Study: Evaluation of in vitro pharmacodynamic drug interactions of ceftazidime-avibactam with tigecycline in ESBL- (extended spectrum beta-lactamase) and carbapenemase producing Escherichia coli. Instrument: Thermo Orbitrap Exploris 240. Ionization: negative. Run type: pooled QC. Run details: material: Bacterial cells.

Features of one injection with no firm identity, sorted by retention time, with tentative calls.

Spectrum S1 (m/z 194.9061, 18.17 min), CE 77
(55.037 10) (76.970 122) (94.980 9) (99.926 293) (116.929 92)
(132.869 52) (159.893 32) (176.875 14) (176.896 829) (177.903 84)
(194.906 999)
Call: Reads as inorganic or metal-containing ion. Confidence 0.80.

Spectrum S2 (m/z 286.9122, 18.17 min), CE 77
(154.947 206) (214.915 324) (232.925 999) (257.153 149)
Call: Reads as inorganic or metal-containing ion. This scan alone may not settle the call. Confidence 0.78.

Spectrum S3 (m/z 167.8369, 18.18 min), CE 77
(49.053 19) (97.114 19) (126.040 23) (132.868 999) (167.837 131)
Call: Reads as inorganic or metal-containing ion. Confidence 0.65.

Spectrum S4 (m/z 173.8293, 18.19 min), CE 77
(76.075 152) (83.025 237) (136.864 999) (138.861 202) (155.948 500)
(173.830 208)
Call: Reads as inorganic or metal-containing ion. Confidence 0.80.

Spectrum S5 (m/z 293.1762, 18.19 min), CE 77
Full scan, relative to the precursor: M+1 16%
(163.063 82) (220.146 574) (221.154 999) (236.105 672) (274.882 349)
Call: Tentative formulas, best first: C17H25O4-, score 0.88.

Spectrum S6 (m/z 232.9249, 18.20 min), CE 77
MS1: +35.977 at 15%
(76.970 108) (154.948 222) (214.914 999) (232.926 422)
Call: Reads as inorganic or metal-containing ion. Confidence 0.80.

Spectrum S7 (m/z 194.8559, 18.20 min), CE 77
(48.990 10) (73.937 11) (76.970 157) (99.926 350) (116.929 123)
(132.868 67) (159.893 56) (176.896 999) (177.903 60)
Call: Reads as inorganic or metal-containing ion. Confidence 0.80. The spectrum may be mixed.

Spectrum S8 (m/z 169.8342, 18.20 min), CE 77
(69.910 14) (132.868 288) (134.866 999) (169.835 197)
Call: Reads as inorganic or metal-containing ion. This scan alone may not settle the call. Confidence 0.78.

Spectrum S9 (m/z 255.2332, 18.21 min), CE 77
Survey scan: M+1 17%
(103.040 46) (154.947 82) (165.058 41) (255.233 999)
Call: Composition C16H31O2-; not identified further.

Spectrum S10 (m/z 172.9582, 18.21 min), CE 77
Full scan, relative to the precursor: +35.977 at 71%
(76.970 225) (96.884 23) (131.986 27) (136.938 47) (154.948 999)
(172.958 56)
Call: Best ion formula, uncertain: C2H5O5S2-. This scan alone may not settle the call. Confidence 0.77.
Peaks:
  m/z 172.958 C2H5O5S2- (precursor)
  m/z 154.948 C2H3O4S2- loss of H2O
  m/z 136.938 C2HO3S2- loss of 2 H2O
  m/z 76.970 CHO2S- loss of CH4O3S

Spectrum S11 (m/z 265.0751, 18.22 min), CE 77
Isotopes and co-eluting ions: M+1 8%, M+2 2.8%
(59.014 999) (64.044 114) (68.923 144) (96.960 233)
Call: Best ion formula, uncertain: C10H17O6S-. Confidence 0.62.
Peaks:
  m/z 96.960 HO4S-
  m/z 59.014 C2H3O2-

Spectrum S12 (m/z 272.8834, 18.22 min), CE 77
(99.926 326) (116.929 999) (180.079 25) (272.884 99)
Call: Reads as inorganic or metal-containing ion. This scan alone may not settle the call. Confidence 0.78.

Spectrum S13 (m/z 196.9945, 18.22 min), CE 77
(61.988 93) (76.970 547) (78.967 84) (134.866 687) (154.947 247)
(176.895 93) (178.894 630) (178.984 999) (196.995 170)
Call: Reads as inorganic or metal-containing ion. Confidence 0.80. The spectrum may be mixed.

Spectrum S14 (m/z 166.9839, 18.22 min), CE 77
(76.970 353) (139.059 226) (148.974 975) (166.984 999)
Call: Best ion formula, uncertain: C4H7O3S2-. This scan alone may not settle the call. Confidence 0.88.
Ranked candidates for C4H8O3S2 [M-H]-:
  2,3-bis(sulfanyl)oxolane-2,4-diol, OC1COC(O)(S)C1S (0.05)
  CSS(=O)(=O)C=CCO (in silico) (0.04)
  2-hydroxy-2-(2-sulfanylethylsulfanyl)acetic acid, O=C(O)C(O)SCCS (0.03)
  something else (0.88)
Peaks:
  m/z 166.984 C4H7O3S2- (precursor)
  m/z 148.974 C4H5O2S2- loss of H2O
  m/z 76.970 CHO2S- loss of C3H6OS

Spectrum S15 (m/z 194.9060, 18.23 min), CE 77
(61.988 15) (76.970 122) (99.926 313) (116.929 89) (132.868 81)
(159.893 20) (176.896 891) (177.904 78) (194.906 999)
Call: Reads as inorganic or metal-containing ion. Confidence 0.80.

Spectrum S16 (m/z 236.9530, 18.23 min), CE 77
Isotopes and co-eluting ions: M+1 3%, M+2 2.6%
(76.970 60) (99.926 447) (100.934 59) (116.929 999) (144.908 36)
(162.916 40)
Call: Reads as inorganic or metal-containing ion. This scan alone may not settle the call. Confidence 0.78.
